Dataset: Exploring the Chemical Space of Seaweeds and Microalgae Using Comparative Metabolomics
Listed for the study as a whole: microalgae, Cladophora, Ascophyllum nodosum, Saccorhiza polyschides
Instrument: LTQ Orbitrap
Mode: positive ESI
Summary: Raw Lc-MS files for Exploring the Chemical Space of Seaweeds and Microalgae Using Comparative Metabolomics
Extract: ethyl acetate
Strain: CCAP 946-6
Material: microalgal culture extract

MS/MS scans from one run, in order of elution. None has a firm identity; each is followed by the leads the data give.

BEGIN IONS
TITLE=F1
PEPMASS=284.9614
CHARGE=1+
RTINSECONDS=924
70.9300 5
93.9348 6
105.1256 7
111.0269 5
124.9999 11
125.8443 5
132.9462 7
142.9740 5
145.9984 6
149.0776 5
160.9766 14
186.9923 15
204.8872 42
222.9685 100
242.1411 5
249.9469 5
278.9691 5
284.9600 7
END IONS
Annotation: Likely Tris(2-chloroethyl) phosphate, O=P(OCCCl)(OCCCl)OCCCl (C6H12Cl3O4P, [M+H]+). A better scan would help confirm this. Confidence 0.78.
Structure candidates for C6H12Cl3O4P [M+H]+, most likely first: Tris(2-chloroethyl) phosphate, O=P(OCCCl)(OCCCl)OCCCl 0.78 | something else 0.22

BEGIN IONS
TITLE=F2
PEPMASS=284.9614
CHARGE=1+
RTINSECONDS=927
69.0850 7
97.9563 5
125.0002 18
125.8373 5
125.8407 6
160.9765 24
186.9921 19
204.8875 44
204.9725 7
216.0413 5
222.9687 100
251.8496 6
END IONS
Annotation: Likely Tris(2-chloroethyl) phosphate, O=P(OCCCl)(OCCCl)OCCCl (C6H12Cl3O4P, [M+H]+). Confidence 0.82.
Structure candidates for C6H12Cl3O4P [M+H]+, most likely first: Tris(2-chloroethyl) phosphate, O=P(OCCCl)(OCCCl)OCCCl 0.82 | something else 0.18

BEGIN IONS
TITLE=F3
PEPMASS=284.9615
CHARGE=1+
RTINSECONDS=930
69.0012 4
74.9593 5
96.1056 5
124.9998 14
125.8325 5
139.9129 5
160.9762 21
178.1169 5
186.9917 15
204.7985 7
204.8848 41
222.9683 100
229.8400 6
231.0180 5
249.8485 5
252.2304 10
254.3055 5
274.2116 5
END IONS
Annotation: Likely Tris(2-chloroethyl) phosphate, O=P(OCCCl)(OCCCl)OCCCl (C6H12Cl3O4P, [M+H]+). A better scan would help confirm this. Confidence 0.84.
Structure candidates for C6H12Cl3O4P [M+H]+, most likely first: Tris(2-chloroethyl) phosphate, O=P(OCCCl)(OCCCl)OCCCl 0.84 | something else 0.16

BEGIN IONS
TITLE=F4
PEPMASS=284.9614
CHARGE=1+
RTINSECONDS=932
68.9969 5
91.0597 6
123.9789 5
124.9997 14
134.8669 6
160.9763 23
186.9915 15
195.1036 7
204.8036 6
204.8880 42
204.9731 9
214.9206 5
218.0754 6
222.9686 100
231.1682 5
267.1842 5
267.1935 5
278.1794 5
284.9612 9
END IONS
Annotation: Tentatively Tris(2-chloroethyl) phosphate, O=P(OCCCl)(OCCCl)OCCCl (C6H12Cl3O4P, [M+H]+). A better scan would help confirm this. Confidence 0.67.
Structure candidates for C6H12Cl3O4P [M+H]+, most likely first: Tris(2-chloroethyl) phosphate, O=P(OCCCl)(OCCCl)OCCCl 0.67 | 2-[bis(2-chloroethoxy)phosphoryl]ethyl hypochlorite, O=P(CCOCl)(OCCCl)OCCCl 0.03 | something else 0.30

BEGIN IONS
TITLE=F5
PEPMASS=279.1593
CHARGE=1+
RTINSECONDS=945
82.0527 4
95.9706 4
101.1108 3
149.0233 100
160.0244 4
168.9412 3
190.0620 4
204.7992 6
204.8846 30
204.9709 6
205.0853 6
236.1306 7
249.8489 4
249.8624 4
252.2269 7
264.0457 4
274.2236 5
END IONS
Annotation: Tentatively Dibutyl phthalate, CCCCOC(=O)c1ccccc1C(=O)OCCCC or a related isomer (C16H22O4, [M+H]+). Confidence 0.63.
Structure candidates for C16H22O4 [M+H]+, most likely first: Dibutyl phthalate, CCCCOC(=O)c1ccccc1C(=O)OCCCC 0.34 | Butyl isobutyl phthalate, CCCCOC(=O)c1ccccc1C(=O)OCC(C)C 0.06 | Diisobutyl phthalate, CC(C)COC(=O)c1ccccc1C(=O)OCC(C)C 0.03 | something else 0.57
Annotated peaks: 149.0233 C8H5O3+ | 205.0853 C12H13O3+ (loss of C4H10O)

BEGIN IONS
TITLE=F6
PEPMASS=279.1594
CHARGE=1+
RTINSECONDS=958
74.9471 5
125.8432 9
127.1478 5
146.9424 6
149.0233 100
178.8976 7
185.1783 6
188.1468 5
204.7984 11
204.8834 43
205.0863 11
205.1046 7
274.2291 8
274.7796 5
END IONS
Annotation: Tentatively Dibutyl phthalate, CCCCOC(=O)c1ccccc1C(=O)OCCCC or a related isomer (C16H22O4, [M+H]+). Confidence 0.65.
Structure candidates for C16H22O4 [M+H]+, most likely first: Dibutyl phthalate, CCCCOC(=O)c1ccccc1C(=O)OCCCC 0.43 | Butyl isobutyl phthalate, CCCCOC(=O)c1ccccc1C(=O)OCC(C)C 0.06 | Diisobutyl phthalate, CC(C)COC(=O)c1ccccc1C(=O)OCC(C)C 0.03 | something else 0.48
Annotated peaks: 127.1478 C9H19+ | 149.0233 C8H5O3+ | 205.0863 C12H13O3+ (loss of C4H10O)

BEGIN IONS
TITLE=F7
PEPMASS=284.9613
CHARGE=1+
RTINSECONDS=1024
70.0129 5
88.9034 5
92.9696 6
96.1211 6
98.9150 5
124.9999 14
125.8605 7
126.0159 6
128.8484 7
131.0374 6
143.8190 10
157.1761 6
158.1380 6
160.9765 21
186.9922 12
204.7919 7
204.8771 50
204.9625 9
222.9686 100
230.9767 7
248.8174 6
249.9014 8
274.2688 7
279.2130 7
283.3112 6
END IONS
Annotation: Tentatively Tris(2-chloroethyl) phosphate, O=P(OCCCl)(OCCCl)OCCCl (C6H12Cl3O4P, [M+H]+). Confidence 0.61.
Structure candidates for C6H12Cl3O4P [M+H]+, most likely first: Tris(2-chloroethyl) phosphate, O=P(OCCCl)(OCCCl)OCCCl 0.61 | something else 0.39

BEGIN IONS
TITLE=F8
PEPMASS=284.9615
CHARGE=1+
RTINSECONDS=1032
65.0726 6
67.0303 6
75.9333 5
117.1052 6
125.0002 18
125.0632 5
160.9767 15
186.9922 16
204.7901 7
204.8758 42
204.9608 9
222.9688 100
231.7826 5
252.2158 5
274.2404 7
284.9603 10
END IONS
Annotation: Likely Tris(2-chloroethyl) phosphate, O=P(OCCCl)(OCCCl)OCCCl (C6H12Cl3O4P, [M+H]+). A better scan would help confirm this. Confidence 0.78.
Structure candidates for C6H12Cl3O4P [M+H]+, most likely first: Tris(2-chloroethyl) phosphate, O=P(OCCCl)(OCCCl)OCCCl 0.78 | something else 0.22

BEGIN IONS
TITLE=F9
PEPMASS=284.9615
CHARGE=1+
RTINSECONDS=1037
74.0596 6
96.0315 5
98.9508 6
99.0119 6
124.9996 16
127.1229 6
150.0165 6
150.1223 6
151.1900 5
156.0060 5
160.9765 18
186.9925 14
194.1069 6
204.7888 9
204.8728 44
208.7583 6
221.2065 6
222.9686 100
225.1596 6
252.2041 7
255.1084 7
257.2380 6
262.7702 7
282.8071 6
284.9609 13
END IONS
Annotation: Likely Tris(2-chloroethyl) phosphate, O=P(OCCCl)(OCCCl)OCCCl (C6H12Cl3O4P, [M+H]+). Class: Organic phosphoric acids and derivatives. Confidence 0.84.
Structure candidates for C6H12Cl3O4P [M+H]+, most likely first: Tris(2-chloroethyl) phosphate, O=P(OCCCl)(OCCCl)OCCCl 0.84 | something else 0.16

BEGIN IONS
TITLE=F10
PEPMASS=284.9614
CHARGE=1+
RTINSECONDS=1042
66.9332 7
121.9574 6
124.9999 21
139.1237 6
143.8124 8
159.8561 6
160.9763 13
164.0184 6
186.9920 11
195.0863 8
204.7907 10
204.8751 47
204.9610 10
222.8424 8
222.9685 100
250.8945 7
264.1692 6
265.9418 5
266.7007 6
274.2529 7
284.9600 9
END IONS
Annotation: Likely Tris(2-chloroethyl) phosphate, O=P(OCCCl)(OCCCl)OCCCl (C6H12Cl3O4P, [M+H]+). Class: Organic phosphoric acids and derivatives. Confidence 0.84.
Structure candidates for C6H12Cl3O4P [M+H]+, most likely first: Tris(2-chloroethyl) phosphate, O=P(OCCCl)(OCCCl)OCCCl 0.84 | something else 0.16

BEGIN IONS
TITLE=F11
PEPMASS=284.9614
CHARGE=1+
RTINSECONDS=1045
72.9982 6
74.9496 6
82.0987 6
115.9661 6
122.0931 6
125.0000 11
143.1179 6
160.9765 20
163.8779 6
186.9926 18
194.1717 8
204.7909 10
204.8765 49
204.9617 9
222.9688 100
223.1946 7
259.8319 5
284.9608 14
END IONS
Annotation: Likely Tris(2-chloroethyl) phosphate, O=P(OCCCl)(OCCCl)OCCCl (C6H12Cl3O4P, [M+H]+). Class: Organic phosphoric acids and derivatives. Confidence 0.84.
Structure candidates for C6H12Cl3O4P [M+H]+, most likely first: Tris(2-chloroethyl) phosphate, O=P(OCCCl)(OCCCl)OCCCl 0.84 | something else 0.16

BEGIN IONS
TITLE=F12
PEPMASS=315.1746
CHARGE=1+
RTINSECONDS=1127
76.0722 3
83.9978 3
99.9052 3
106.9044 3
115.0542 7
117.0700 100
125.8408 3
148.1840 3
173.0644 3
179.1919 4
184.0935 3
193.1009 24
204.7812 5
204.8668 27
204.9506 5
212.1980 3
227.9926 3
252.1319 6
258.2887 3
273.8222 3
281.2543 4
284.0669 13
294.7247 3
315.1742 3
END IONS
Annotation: Fragments with one fitting formula: 117.0700 C9H9+, 115.0542 C9H7+. Formula candidates: C23H23O+, score 0.18.

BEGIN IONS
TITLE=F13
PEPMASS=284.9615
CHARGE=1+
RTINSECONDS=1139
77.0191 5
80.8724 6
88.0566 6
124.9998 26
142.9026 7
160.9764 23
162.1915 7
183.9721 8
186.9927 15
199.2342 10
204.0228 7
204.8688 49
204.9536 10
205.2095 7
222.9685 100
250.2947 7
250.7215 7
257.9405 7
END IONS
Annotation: Likely Tris(2-chloroethyl) phosphate, O=P(OCCCl)(OCCCl)OCCCl (C6H12Cl3O4P, [M+H]+). Confidence 0.84.
Structure candidates for C6H12Cl3O4P [M+H]+, most likely first: Tris(2-chloroethyl) phosphate, O=P(OCCCl)(OCCCl)OCCCl 0.84 | something else 0.16

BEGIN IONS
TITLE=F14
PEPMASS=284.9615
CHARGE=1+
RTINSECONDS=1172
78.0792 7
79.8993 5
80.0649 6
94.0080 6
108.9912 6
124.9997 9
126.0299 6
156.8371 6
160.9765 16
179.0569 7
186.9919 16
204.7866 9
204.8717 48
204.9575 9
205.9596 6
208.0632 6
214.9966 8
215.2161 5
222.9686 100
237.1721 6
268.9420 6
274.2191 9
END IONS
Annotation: Likely Tris(2-chloroethyl) phosphate, O=P(OCCCl)(OCCCl)OCCCl (C6H12Cl3O4P, [M+H]+). Confidence 0.84.
Structure candidates for C6H12Cl3O4P [M+H]+, most likely first: Tris(2-chloroethyl) phosphate, O=P(OCCCl)(OCCCl)OCCCl 0.84 | something else 0.16

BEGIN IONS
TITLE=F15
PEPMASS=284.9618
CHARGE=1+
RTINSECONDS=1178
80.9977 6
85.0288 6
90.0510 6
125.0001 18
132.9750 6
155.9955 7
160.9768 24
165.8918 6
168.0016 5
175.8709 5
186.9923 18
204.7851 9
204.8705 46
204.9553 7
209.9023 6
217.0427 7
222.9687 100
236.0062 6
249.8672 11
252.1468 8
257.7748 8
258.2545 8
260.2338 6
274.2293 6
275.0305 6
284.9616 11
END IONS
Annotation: Tentatively Tris(2-chloroethyl) phosphate, O=P(OCCCl)(OCCCl)OCCCl (C6H12Cl3O4P, [M+H]+).

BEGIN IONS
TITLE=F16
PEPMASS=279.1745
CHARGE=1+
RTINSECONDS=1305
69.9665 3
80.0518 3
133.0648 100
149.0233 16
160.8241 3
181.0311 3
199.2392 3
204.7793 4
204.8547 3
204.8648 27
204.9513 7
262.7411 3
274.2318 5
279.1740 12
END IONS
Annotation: Formula candidates: C20H23O+, score 0.09.

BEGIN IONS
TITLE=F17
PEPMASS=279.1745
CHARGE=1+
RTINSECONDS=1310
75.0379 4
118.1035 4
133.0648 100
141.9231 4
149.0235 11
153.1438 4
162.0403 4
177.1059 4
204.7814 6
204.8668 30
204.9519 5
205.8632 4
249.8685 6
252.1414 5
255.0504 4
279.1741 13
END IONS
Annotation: The ion is C20H23O+. A better scan would help confirm this. Confidence 0.97.
Annotated peaks: 133.0648 C9H9O+ | 279.1741 C20H23O+ precursor

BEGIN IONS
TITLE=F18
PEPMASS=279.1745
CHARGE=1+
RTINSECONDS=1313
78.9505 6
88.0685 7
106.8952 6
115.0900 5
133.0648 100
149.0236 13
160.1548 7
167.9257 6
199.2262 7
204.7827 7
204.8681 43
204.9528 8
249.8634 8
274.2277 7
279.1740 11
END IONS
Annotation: The ion is C20H23O+. A better scan would help confirm this. Confidence 0.97.
Annotated peaks: 133.0648 C9H9O+ | 279.1740 C20H23O+ precursor

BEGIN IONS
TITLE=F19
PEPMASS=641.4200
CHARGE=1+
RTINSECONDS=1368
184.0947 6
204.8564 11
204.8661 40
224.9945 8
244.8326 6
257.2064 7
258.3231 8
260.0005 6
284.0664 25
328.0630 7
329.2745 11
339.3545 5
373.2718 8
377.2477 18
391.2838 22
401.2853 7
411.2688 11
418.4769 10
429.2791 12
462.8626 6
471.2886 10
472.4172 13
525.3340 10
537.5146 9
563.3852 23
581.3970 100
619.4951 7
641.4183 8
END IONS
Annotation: Ion formula probably C42H57O5+.
